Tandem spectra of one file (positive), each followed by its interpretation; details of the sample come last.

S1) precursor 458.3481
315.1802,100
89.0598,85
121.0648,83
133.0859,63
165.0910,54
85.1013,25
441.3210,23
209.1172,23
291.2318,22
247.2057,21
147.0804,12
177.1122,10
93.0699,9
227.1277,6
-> Tentatively CCCCCCCCCc1ccc(OCCOCCOCCOCCOCCO)cc1 or a related isomer (C25H44O6, [M+NH4]+). Estimated probability 0.51. RT = 10.7 min.
Ranked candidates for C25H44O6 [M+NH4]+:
CCCCCCC(C)(C)c1ccc(OCCOCCOCCOCCOCCO)cc1, p=28%
CCCCCCCCCc1ccc(OCCOCCOCCOCCOCCO)cc1, p=14%
something else, p=58%
Annotated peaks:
m/z 441.3210 C25H45O6+
m/z 315.1802 C16H27O6+
m/z 247.2057 C17H27O+
m/z 227.1277 C12H19O4+
m/z 209.1172 C12H17O3+
m/z 165.0910 C10H13O2+
m/z 147.0804 C10H11O+
m/z 121.0648 C8H9O+
m/z 93.0699 C7H9+
m/z 85.1013 C6H13+

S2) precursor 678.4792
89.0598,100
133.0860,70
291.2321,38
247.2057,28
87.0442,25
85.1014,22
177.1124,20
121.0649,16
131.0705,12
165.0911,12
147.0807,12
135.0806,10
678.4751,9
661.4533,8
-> Tentatively CCCCCCCCCc1ccc(OCCOCCOCCOCCOCCOCCOCCOCCOCCOCCO)cc1 or a related isomer (C35H64O11, [M+NH4]+). Estimated probability 0.52. RT = 10.7 min.
Ranked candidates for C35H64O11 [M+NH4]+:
CCCCCCCCCc1ccc(OCCOCCOCCOCCOCCOCCOCCOCCOCCOCCO)cc1, p=18%
CCCCCCC(C)(C)c1ccc(OCCOCCOCCOCCOCCOCCOCCOCCOCCOCCO)cc1, p=14%
CC(C)CC(C)CC(C)c1ccc(OCCOCCOCCOCCOCCOCCOCCOCCOCCOCCO)cc1, p=6%
something else, p=62%
Annotated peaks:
m/z 678.4751 C35H68NO11+ (precursor)
m/z 661.4533 C35H65O11+
m/z 291.2321 C19H31O2+
m/z 247.2057 C17H27O+
m/z 177.1124 C8H17O4+
m/z 165.0911 C10H13O2+
m/z 147.0807 C10H11O+
m/z 135.0806 C9H11O+
m/z 133.0860 C6H13O3+
m/z 131.0705 C6H11O3+
m/z 121.0649 C8H9O+
m/z 89.0598 C4H9O2+
m/z 87.0442 C4H7O2+
m/z 85.1014 C6H13+

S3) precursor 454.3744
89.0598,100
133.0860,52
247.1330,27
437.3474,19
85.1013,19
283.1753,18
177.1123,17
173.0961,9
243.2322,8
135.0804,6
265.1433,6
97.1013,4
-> Tentatively CCCCCCCCCCCOCCOCCOCCOCCOCCOCCO or a related isomer (C23H48O7, [M+NH4]+). Likely class: Organooxygen compounds. Estimated probability 0.64. RT = 10.7 min.
Ranked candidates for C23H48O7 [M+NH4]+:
CCCCCCCCCCCOCCOCCOCCOCCOCCOCCO, p=64%
something else, p=36%
Annotated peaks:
m/z 437.3474 C23H49O7+
m/z 283.1753 C12H27O7+
m/z 243.2322 C15H31O2+
m/z 177.1123 C8H17O4+
m/z 173.0961 C12H13O+
m/z 135.0804 C9H11O+
m/z 133.0860 C6H13O3+
m/z 97.1013 C7H13+
m/z 89.0598 C4H9O2+
m/z 85.1013 C6H13+

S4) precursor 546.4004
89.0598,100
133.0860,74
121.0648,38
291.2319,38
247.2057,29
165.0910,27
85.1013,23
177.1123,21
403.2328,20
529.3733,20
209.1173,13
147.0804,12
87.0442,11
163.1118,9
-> Tentatively CCCCCCCCCc1ccc(OCCOCCOCCOCCOCCOCCOCCO)cc1 or a related isomer (C29H52O8, [M+NH4]+). Estimated probability 0.52. RT = 10.7 min.
Ranked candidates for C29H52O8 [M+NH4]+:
CCCCCCCCCc1ccc(OCCOCCOCCOCCOCCOCCOCCO)cc1, p=22%
CCCCCCC(C)(C)c1ccc(OCCOCCOCCOCCOCCOCCOCCO)cc1, p=18%
something else, p=60%
Annotated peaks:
m/z 529.3733 C29H53O8+
m/z 403.2328 C20H35O8+
m/z 291.2319 C19H31O2+
m/z 247.2057 C17H27O+
m/z 209.1173 C12H17O3+
m/z 165.0910 C10H13O2+
m/z 163.1118 C11H15O+
m/z 147.0804 C10H11O+
m/z 121.0648 C8H9O+
m/z 87.0442 C4H7O2+
m/z 85.1013 C6H13+

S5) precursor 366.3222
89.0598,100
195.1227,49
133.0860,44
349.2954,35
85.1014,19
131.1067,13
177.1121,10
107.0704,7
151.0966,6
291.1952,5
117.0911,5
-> Mass differences fit NH3 to 349.2954. Fragments with one fitting formula: 151.0966 C6H15O4+, 133.0860 C6H13O3+, 131.1067 C7H15O2+, 117.0911 C6H13O2+, 107.0704 C4H11O3+, 89.0598 C4H9O2+, 85.1014 C6H13+. RT = 10.7 min

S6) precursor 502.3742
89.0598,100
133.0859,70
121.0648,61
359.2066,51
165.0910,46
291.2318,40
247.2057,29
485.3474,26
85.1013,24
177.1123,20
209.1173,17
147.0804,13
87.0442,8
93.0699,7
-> Tentatively CCCCCCCCCc1ccc(OCCOCCOCCOCCOCCOCCO)cc1 or a related isomer (C27H48O7, [M+NH4]+). Estimated probability 0.51. RT = 10.7 min.
Ranked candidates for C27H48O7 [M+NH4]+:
CCCCCCC(C)(C)c1ccc(OCCOCCOCCOCCOCCOCCO)cc1, p=21%
CCCCCCCCCc1ccc(OCCOCCOCCOCCOCCOCCO)cc1, p=14%
something else, p=65%
Annotated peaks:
m/z 485.3474 C27H49O7+
m/z 359.2066 C18H31O7+
m/z 247.2057 C17H27O+
m/z 209.1173 C12H17O3+
m/z 165.0910 C10H13O2+
m/z 147.0804 C10H11O+
m/z 121.0648 C8H9O+
m/z 93.0699 C7H9+
m/z 87.0442 C4H7O2+
m/z 85.1013 C6H13+

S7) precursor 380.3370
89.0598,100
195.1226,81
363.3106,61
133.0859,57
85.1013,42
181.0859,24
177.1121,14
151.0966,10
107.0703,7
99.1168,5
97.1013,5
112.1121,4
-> Mass differences fit NH3 to 363.3106. Fragments with one fitting formula: 151.0966 C6H15O4+, 133.0859 C6H13O3+, 107.0703 C4H11O3+, 99.1168 C7H15+, 97.1013 C7H13+, 89.0598 C4H9O2+, 85.1013 C6H13+. RT = 10.7 min

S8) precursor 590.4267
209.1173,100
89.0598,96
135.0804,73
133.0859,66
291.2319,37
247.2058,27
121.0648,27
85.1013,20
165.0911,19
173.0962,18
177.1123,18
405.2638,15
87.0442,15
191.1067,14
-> Tentatively CCCCCCCCCc1ccc(OCCOCCOCCOCCOCCOCCOCCOCCO)cc1 or a related isomer (C31H56O9, [M+NH4]+). Estimated probability 0.51. RT = 10.7 min.
Ranked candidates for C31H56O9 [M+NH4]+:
CCCCCCCCCc1ccc(OCCOCCOCCOCCOCCOCCOCCOCCO)cc1, p=18%
CCCCCCC(C)(C)c1ccc(OCCOCCOCCOCCOCCOCCOCCOCCO)cc1, p=6%
something else, p=76%
Annotated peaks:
m/z 291.2319 C19H31O2+
m/z 247.2058 C17H27O+
m/z 209.1173 C12H17O3+
m/z 191.1067 C12H15O2+
m/z 173.0962 C12H13O+
m/z 165.0911 C10H13O2+
m/z 135.0804 C9H11O+
m/z 121.0648 C8H9O+
m/z 87.0442 C4H7O2+
m/z 85.1013 C6H13+

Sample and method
Source given for the study: environmental samples
Mass spectrometer: Q Exactive
Preparation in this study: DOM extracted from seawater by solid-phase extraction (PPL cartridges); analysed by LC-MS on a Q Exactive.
Sample: material: coral reef seawater dissolved organic matter; setting: coral reef; method: Q Exactive LC-MS; extract: solid-phase extraction (PPL)
Dataset: DOM - Curacao Coral Reef
Accession: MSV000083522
